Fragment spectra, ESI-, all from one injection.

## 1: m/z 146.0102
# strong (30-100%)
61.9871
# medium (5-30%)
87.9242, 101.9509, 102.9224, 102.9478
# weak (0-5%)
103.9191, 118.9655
Likely inorganic or metal-containing ion. (p = 0.80) The spectrum may be mixed. RT 6.7 min. Energy setting: 30.

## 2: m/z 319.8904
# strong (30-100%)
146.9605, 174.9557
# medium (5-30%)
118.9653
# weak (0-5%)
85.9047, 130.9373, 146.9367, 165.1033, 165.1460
Likely inorganic or metal-containing ion. (p = 0.80). RT 6.8 min. Energy setting: 30.

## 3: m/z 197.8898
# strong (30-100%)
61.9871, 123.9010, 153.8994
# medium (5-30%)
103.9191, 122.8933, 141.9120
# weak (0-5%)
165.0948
Likely inorganic or metal-containing ion. (p = 0.80). RT 6.7 min. Energy setting: 30.

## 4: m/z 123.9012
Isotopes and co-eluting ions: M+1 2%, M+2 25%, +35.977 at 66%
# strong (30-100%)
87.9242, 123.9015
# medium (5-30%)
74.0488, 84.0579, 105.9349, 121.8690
Likely inorganic or metal-containing ion. (p = 0.65). RT 6.8 min. Energy setting: 30.

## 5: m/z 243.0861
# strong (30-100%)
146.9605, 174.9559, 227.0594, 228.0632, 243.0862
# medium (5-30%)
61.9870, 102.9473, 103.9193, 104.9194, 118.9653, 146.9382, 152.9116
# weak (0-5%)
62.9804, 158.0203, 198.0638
Best ion formula, uncertain: C14H12NO3-. The selected precursor is its M+1 isotope peak. The spectrum may be mixed. RT 6.8 min. Energy setting: 30.

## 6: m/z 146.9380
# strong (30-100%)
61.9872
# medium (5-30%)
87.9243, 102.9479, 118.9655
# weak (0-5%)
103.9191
Likely inorganic or metal-containing ion. (p = 0.80) The spectrum may be mixed. RT 6.7 min. Energy setting: 30.

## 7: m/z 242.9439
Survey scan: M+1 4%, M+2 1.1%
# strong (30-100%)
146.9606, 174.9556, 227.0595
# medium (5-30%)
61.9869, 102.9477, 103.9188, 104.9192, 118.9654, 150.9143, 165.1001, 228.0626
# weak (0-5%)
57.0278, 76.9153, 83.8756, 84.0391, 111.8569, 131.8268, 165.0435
Likely inorganic or metal-containing ion. (p = 0.80). RT 6.7 min. Energy setting: 30.

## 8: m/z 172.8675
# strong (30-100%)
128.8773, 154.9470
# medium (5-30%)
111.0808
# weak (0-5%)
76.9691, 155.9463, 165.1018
Likely inorganic or metal-containing ion. (p = 0.80) The spectrum may be mixed. RT 6.7 min. Energy setting: 30.

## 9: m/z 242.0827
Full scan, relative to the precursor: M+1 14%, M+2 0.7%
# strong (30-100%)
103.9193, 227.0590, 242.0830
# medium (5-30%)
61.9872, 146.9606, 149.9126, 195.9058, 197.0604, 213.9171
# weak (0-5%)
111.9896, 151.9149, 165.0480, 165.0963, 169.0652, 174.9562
Best ion formula, uncertain: C14H12NO3-. RT 6.8 min. Energy setting: 30.

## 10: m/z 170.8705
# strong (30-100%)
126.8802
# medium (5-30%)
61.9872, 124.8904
Likely inorganic or metal-containing ion. (p = 0.80) The spectrum may be mixed. RT 6.6 min. Energy setting: 30.

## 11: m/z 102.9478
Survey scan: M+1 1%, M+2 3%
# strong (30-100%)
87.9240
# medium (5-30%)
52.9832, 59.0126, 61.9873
Likely inorganic or metal-containing ion. A better scan would help confirm this. (p = 0.78). RT 6.6 min. Energy setting: 30.

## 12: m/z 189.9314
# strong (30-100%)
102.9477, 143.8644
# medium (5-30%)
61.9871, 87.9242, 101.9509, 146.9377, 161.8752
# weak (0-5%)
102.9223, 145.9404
Likely inorganic or metal-containing ion. (p = 0.80) The spectrum may be mixed. RT 6.6 min. Energy setting: 30.

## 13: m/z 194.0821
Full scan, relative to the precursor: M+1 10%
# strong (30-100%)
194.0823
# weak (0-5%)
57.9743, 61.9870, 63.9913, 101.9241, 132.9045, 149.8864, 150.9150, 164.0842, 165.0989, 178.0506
Composition C10H12NO3-; not identified further. RT 6.7 min. Energy setting: 30.

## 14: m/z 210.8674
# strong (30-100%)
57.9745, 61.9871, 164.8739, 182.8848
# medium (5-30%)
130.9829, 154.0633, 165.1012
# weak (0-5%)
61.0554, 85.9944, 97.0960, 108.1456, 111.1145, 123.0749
Likely inorganic or metal-containing ion. (p = 0.80). RT 6.6 min. Energy setting: 30.

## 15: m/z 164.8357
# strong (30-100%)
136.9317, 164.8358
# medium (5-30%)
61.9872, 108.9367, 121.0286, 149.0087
Likely inorganic or metal-containing ion. (p = 0.80) The spectrum may be mixed. RT 6.6 min. Energy setting: 30.

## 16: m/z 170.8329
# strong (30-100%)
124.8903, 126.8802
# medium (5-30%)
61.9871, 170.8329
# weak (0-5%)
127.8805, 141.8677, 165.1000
Likely inorganic or metal-containing ion. (p = 0.80) The spectrum may be mixed. RT 6.7 min. Energy setting: 30.

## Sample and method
Organism or sample type: Homo sapiens
Instrument: Thermo Q Exactive Orbitrap
Sample metadata: strain: 5637 bladder cancer cell line; time: 24 h; method: negative mode, reversed phase; material: cultured cells; treatment: Hypoxia plus glucose restriction; chromatography: Reversed phase; Acquity UPLC HSS T3 (150 x 2.1mm,1.8um)
Dataset: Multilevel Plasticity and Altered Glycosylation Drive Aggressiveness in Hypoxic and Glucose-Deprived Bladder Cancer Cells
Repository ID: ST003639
